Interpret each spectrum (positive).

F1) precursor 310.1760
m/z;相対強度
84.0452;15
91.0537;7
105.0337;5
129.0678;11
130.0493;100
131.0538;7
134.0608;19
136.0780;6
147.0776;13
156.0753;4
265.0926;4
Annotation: Tentative composition C15H24N3O4+. Confidence 0.61. Retention time: 1.3 min.
Peak assignments: m/z 134.0608 C8H8NO+ (C7H16N2O3 lost); m/z 130.0493 C5H8NO3+ (C10H16N2O lost); m/z 105.0337 C7H5O+; m/z 91.0537 C7H7+; m/z 84.0452 C4H6NO+

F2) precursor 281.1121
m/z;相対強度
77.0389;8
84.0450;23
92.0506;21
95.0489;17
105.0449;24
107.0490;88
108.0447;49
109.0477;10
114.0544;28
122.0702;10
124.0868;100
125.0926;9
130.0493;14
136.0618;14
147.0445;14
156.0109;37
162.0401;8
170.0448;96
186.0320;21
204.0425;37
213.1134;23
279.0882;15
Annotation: C13H17N2O5+; most likely C13H16N2O5 as [M+H]+. No structure assigned. Confidence 0.91. Retention time: 2.1 min.
Peak assignments: m/z 170.0448 C7H8NO4+ (C6H9NO lost); m/z 162.0401 C5H8NO5+ (C8H9N lost); m/z 147.0445 C9H7O2+ (C4H10N2O3 lost); m/z 130.0493 C5H8NO3+ (C8H9NO2 lost); m/z 114.0544 C5H8NO2+ (C8H9NO3 lost); m/z 108.0447 C6H6NO+ (C7H11NO4 lost); m/z 107.0490 C7H7O+ (C6H10N2O4 lost); m/z 105.0449 C6H5N2+ (C7H12O5 lost); m/z 95.0489 C6H7O+ (C7H10N2O4 lost); m/z 84.0450 C4H6NO+ (C9H11NO4 lost); m/z 77.0389 C6H5+
Possible structures for C13H16N2O5 [M+H]+ (probability): 0.22 5-amino-5-oxo-2-[(2-phenoxyacetyl)amino]pentanoic acid, NC(=O)CCC(NC(=O)COc1ccccc1)C(=O)O (in silico); 0.78 something else

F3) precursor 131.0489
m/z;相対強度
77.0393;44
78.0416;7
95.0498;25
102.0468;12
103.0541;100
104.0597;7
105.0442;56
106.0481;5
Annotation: Tentative composition C9H7O+. Possibly formed in the source. Confidence 0.90. Retention time: 3.2 min.
Peak assignments: m/z 103.0541 C8H7+ (CO lost); m/z 102.0468 C8H6+•; m/z 77.0393 C6H5+ (C3H2O lost)

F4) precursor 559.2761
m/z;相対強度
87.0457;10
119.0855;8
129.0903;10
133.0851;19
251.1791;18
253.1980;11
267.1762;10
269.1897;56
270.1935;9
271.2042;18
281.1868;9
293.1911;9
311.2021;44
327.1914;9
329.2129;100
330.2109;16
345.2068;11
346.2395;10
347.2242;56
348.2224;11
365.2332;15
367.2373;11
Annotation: Fragments with one fitting formula: 119.0855 C9H11+. Retention time: 3.3 min.

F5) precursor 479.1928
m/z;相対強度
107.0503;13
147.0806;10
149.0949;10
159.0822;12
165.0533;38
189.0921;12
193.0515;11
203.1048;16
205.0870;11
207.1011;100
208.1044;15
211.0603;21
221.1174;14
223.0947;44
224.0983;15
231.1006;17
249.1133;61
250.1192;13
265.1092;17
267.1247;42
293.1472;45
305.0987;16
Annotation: No confident match or formula. Retention time: 3.4 min.

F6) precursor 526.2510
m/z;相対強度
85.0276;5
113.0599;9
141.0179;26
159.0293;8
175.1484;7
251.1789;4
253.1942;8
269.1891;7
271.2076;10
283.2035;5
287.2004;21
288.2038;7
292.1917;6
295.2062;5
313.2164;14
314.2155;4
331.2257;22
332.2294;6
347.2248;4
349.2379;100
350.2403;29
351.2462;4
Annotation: Fragments with one fitting formula: 141.0179 C6H5O4+, 113.0599 C6H9O2+. Retention time: 3.9 min.

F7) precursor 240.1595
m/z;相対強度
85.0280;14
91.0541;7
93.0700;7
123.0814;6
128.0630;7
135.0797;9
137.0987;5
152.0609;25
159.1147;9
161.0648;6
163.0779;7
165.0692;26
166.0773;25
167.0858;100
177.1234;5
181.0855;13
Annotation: Tentative composition C13H22NO3+. Some main peaks are unassigned, so the spectrum may be mixed. Retention time: 3.9 min.

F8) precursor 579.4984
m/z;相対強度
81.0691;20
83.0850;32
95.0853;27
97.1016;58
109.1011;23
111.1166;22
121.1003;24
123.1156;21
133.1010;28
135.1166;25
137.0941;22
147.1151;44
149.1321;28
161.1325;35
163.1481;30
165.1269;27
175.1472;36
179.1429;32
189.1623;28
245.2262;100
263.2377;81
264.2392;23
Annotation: Tentative composition C36H67O5+. Confidence 0.52. Retention time: 9.6 min.
Peak assignments: m/z 245.2262 C18H29+; m/z 179.1429 C12H19O+; m/z 175.1472 C13H19+; m/z 165.1269 C11H17O+; m/z 163.1481 C12H19+; m/z 161.1325 C12H17+; m/z 149.1321 C11H17+; m/z 135.1166 C10H15+; m/z 133.1010 C10H13+; m/z 121.1003 C9H13+; m/z 111.1166 C8H15+; m/z 109.1011 C8H13+; m/z 97.1016 C7H13+; m/z 95.0853 C7H11+; m/z 83.0850 C6H11+; m/z 81.0691 C6H9+
Possible structures for C36H66O5 [M+H]+ (probability): 0.16 CCCCCCC(O)CC=CCCCCCCCC(=O)OC(CC=CCCCCCCCC(=O)O)CCCCCC; 0.07 CCCCCCC(O)CC=CCCCCCCCC(=O)OC(=O)CCCCCCCC=CCC(O)CCCCCC; 0.05 CCCCCCC(CC=CCCCCCCCC(=O)O)OC(CC=CCCCCCCCC(=O)O)CCCCCC; 0.03 10-[(Z)-10-hydroxyoctadec-12-enoyl]oxyoctadec-12-enoic acid, CCCCCC=CCC(O)CCCCCCCCC(=O)OC(CC=CCCCCC)CCCCCCCCC(=O)O; 0.69 something else

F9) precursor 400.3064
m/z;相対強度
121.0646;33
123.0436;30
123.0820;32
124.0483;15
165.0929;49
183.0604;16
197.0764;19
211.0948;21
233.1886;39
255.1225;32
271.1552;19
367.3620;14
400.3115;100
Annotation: The ion is C22H42NO5+. A better scan would help confirm this. Retention time: 12.0 min.

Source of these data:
Sample origin: Homo sapiens
Acquired on: maXis
Study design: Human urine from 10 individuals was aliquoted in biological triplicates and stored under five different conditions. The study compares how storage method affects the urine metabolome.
Treatment: flash freeze
Material: urine
Project: Urine Storage Study 5.16.22
Accession: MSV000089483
